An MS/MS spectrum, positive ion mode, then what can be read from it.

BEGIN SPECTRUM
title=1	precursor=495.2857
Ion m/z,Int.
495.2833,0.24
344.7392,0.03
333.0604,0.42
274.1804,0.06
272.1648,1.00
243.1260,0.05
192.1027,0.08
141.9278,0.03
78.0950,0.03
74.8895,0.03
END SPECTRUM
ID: Best ion formula, uncertain: C29H39N2O5+. Eluted at 0.6 min.
Peak formulas, by exact mass: 192.1027 C11H14NO2+; 272.1648 C17H22NO2+; 274.1804 C17H24NO2+; 495.2833 C29H39N2O5+ precursor

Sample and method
Acquired on: Q Exactive
Preparation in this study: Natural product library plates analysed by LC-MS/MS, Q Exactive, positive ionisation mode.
Material: natural product library plate
Method: Q Exactive, positive mode
Study: NIH NPAC ACONN Natural Products - Q-Exactive - Positive
